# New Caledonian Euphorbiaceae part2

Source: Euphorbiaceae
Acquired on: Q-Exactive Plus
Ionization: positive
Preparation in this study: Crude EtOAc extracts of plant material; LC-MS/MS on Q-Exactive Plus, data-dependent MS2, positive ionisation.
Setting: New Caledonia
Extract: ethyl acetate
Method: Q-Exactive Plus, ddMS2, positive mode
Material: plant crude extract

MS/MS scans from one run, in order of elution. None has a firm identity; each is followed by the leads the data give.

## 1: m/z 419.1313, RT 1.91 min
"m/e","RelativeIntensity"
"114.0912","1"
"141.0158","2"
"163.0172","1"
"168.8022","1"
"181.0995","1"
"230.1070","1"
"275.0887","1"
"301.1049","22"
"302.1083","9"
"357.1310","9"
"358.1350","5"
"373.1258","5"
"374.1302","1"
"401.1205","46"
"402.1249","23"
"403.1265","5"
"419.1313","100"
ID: No formula scored well. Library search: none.

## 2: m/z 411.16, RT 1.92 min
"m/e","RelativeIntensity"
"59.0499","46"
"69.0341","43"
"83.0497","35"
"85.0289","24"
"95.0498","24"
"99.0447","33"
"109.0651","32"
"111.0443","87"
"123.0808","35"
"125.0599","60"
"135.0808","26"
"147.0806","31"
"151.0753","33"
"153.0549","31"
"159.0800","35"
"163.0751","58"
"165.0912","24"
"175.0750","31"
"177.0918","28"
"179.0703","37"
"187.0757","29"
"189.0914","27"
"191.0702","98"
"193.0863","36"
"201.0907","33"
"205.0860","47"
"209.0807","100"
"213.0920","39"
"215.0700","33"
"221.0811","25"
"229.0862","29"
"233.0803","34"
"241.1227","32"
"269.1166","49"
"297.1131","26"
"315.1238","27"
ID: Low-mass fragments fit 153.0549 C8H9O3+, 135.0808 C9H11O+, 125.0599 C7H9O2+, 123.0808 C8H11O+, 111.0443 C6H7O2+, 109.0651 C7H9O+, 99.0447 C5H7O2+, 95.0498 C6H7O+, 85.0289 C4H5O2+, 83.0497 C5H7O+, 69.0341 C4H5O+. No formula scored well. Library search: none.

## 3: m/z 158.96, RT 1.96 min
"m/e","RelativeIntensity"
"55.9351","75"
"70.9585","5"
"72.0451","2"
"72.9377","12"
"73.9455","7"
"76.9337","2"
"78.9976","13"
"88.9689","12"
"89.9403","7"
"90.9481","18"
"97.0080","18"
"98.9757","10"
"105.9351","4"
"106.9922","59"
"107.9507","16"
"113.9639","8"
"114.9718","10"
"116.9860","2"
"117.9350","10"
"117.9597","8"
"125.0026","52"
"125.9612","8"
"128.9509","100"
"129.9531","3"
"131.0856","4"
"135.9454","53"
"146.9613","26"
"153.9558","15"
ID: Reads as inorganic or metal-containing ion. (p = 0.80)

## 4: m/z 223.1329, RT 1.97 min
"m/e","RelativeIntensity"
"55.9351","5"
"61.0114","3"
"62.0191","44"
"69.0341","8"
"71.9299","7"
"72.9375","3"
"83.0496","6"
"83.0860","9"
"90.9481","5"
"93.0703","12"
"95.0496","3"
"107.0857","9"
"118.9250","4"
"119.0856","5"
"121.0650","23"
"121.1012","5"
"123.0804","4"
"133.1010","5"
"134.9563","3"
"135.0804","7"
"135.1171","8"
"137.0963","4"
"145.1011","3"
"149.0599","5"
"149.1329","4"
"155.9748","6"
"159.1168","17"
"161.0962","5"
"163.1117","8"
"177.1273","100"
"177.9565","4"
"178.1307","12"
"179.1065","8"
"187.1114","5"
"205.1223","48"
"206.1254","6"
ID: Low-mass fragments fit 163.1117 C11H15O+, 159.1168 C12H15+, 135.1171 C10H15+, 135.0804 C9H11O+, 133.1010 C10H13+, 121.0650 C8H9O+, 119.0856 C9H11+, 107.0857 C8H11+, 93.0703 C7H9+, 83.0860 C6H11+, 83.0496 C5H7O+, 69.0341 C4H5O+. No formula scored well. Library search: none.

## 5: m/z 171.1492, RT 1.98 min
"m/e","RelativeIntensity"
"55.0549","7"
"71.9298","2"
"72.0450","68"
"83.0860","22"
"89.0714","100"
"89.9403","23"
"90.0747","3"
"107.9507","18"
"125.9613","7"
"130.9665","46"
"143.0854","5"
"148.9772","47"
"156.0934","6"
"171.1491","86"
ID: Low-mass fragments fit 89.0714 C3H9N2O+, 83.0860 C6H11+, 72.0450 C3H6NO+. No formula scored well. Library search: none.

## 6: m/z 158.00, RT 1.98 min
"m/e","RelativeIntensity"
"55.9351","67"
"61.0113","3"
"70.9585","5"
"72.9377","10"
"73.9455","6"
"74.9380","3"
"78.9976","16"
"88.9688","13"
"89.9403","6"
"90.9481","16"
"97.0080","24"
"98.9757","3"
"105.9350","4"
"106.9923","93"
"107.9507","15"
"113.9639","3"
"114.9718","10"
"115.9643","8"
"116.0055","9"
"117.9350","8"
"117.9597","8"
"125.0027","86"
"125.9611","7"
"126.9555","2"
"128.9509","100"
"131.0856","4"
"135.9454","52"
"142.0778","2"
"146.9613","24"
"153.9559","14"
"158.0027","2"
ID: Reads as inorganic or metal-containing ion. (p = 0.80)

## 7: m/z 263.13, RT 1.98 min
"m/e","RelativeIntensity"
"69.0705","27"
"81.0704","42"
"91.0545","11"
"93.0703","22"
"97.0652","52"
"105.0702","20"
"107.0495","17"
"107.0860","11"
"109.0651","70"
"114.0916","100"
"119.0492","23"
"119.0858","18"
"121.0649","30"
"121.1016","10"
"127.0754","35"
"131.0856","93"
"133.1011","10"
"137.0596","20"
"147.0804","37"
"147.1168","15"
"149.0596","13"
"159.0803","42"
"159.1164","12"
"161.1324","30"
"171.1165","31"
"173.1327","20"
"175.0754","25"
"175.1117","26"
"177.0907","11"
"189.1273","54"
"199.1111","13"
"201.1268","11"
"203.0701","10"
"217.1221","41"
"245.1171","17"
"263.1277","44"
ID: Low-mass fragments fit 173.1327 C13H17+, 161.1324 C12H17+, 147.1168 C11H15+, 133.1011 C10H13+, 131.0856 C10H11+, 127.0754 C7H11O2+, 119.0858 C9H11+, 109.0651 C7H9O+, 107.0860 C8H11+, 107.0495 C7H7O+, 105.0702 C8H9+, 97.0652 C6H9O+, 93.0703 C7H9+, 91.0545 C7H7+, 81.0704 C6H9+, 69.0705 C5H9+. No formula scored well. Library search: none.

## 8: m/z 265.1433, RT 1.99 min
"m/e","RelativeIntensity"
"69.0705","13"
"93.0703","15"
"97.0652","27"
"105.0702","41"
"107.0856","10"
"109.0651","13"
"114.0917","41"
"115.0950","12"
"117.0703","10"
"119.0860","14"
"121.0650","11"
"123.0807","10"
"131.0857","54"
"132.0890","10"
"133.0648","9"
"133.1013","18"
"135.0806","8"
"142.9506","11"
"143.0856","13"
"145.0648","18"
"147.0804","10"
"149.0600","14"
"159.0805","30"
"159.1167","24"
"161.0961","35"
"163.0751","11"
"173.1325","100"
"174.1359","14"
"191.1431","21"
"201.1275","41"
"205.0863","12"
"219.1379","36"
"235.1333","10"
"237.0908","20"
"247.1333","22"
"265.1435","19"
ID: Low-mass fragments fit 173.1325 C13H17+, 159.1167 C12H15+, 147.0804 C10H11O+, 143.0856 C11H11+, 135.0806 C9H11O+, 133.1013 C10H13+, 131.0857 C10H11+, 123.0807 C8H11O+, 121.0650 C8H9O+, 119.0860 C9H11+, 117.0703 C9H9+, 114.0917 C6H12NO+, 109.0651 C7H9O+, 107.0856 C8H11+, 105.0702 C8H9+, 97.0652 C6H9O+, 93.0703 C7H9+. No formula scored well. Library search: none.

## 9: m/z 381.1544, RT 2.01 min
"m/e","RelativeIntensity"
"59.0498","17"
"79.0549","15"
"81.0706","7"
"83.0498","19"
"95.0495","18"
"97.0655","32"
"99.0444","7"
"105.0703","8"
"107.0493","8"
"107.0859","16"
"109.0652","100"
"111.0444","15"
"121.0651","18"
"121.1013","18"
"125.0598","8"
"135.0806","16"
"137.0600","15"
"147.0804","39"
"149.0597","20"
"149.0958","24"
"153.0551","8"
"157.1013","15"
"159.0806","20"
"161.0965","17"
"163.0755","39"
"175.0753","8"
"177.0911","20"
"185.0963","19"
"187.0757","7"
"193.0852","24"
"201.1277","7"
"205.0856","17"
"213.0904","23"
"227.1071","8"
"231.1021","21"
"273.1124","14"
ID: Low-mass fragments fit 157.1013 C12H13+, 153.0551 C8H9O3+, 147.0804 C10H11O+, 137.0600 C8H9O2+, 135.0806 C9H11O+, 125.0598 C7H9O2+, 121.0651 C8H9O+, 111.0444 C6H7O2+, 109.0652 C7H9O+, 107.0859 C8H11+, 107.0493 C7H7O+, 105.0703 C8H9+, 99.0444 C5H7O2+, 97.0655 C6H9O+, 95.0495 C6H7O+, 83.0498 C5H7O+. No formula scored well. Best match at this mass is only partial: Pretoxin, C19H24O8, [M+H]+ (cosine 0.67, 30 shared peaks).

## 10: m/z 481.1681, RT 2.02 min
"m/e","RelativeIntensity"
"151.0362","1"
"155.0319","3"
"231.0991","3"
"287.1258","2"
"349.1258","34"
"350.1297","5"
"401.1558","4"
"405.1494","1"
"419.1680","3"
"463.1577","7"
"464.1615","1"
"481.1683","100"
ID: No formula scored well. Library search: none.

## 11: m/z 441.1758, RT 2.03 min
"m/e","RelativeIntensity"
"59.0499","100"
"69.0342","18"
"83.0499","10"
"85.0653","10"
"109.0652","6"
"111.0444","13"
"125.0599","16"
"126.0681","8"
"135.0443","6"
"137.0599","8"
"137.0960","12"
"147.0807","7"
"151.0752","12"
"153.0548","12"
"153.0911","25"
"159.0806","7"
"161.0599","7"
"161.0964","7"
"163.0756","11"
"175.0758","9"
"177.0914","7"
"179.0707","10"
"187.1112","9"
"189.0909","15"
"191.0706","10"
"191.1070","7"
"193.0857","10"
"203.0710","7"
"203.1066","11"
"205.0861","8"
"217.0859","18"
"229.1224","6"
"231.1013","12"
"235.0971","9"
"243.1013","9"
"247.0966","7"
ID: Low-mass fragments fit 153.0548 C8H9O3+, 137.0960 C9H13O+, 137.0599 C8H9O2+, 125.0599 C7H9O2+, 111.0444 C6H7O2+, 109.0652 C7H9O+, 85.0653 C5H9O+. No formula scored well. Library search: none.

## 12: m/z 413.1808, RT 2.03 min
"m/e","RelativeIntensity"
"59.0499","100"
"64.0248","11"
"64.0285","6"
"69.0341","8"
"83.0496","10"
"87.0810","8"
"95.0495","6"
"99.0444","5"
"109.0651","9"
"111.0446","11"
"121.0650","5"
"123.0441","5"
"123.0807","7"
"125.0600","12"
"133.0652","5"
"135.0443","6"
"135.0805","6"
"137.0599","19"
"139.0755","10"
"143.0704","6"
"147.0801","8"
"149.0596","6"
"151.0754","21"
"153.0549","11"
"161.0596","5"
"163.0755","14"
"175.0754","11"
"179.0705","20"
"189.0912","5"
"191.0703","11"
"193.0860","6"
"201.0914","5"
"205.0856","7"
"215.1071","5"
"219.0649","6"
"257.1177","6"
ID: Low-mass fragments fit 153.0549 C8H9O3+, 143.0704 C7H11O3+, 137.0599 C8H9O2+, 135.0805 C9H11O+, 125.0600 C7H9O2+, 123.0807 C8H11O+, 123.0441 C7H7O2+, 121.0650 C8H9O+, 111.0446 C6H7O2+, 109.0651 C7H9O+, 99.0444 C5H7O2+, 95.0495 C6H7O+, 87.0810 C5H11O+, 83.0496 C5H7O+. No formula scored well. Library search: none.

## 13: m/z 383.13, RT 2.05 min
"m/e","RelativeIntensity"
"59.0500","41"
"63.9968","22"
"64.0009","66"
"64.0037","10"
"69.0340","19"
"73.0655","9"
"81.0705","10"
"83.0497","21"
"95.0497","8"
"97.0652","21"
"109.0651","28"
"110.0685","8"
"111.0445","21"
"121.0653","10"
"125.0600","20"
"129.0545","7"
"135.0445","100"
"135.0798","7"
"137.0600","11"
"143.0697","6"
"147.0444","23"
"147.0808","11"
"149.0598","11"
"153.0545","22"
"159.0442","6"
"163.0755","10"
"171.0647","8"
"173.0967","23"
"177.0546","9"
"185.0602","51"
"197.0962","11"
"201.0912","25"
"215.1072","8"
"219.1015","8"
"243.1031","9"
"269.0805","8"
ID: Low-mass fragments fit 153.0545 C8H9O3+, 137.0600 C8H9O2+, 129.0545 C6H9O3+, 125.0600 C7H9O2+, 121.0653 C8H9O+, 111.0445 C6H7O2+, 109.0651 C7H9O+, 97.0652 C6H9O+, 95.0497 C6H7O+, 83.0497 C5H7O+, 81.0705 C6H9+, 69.0340 C4H5O+. No formula scored well. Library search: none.

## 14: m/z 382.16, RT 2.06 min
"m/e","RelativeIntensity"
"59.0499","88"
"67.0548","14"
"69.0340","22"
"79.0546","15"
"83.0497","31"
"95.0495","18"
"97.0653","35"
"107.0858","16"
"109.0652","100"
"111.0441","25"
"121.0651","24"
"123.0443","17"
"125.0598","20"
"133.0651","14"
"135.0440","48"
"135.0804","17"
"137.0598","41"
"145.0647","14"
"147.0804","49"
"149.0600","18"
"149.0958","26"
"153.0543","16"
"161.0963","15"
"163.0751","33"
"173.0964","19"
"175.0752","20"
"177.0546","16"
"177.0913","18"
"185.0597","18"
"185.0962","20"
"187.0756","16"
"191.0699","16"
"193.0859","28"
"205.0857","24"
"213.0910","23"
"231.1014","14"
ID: Low-mass fragments fit 147.0804 C10H11O+, 145.0647 C10H9O+, 135.0804 C9H11O+, 125.0598 C7H9O2+, 123.0443 C7H7O2+, 121.0651 C8H9O+, 111.0441 C6H7O2+, 109.0652 C7H9O+, 107.0858 C8H11+, 97.0653 C6H9O+, 95.0495 C6H7O+, 83.0497 C5H7O+, 79.0546 C6H7+, 69.0340 C4H5O+, 67.0548 C5H7+. No formula scored well. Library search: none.

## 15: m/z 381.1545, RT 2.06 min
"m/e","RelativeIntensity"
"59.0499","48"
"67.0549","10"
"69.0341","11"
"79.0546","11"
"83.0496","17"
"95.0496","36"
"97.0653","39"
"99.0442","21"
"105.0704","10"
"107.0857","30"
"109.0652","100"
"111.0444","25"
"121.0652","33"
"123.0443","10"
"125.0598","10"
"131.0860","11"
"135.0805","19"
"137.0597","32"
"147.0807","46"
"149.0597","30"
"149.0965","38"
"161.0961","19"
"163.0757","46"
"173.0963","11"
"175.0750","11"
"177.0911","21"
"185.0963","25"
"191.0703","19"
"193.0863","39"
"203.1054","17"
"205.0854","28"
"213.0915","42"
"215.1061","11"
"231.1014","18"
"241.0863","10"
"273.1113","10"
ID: Low-mass fragments fit 149.0965 C10H13O+, 135.0805 C9H11O+, 131.0860 C10H11+, 125.0598 C7H9O2+, 123.0443 C7H7O2+, 121.0652 C8H9O+, 111.0444 C6H7O2+, 109.0652 C7H9O+, 107.0857 C8H11+, 105.0704 C8H9+, 99.0442 C5H7O2+, 97.0653 C6H9O+, 95.0496 C6H7O+, 83.0496 C5H7O+, 79.0546 C6H7+, 69.0341 C4H5O+. No formula scored well. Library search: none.
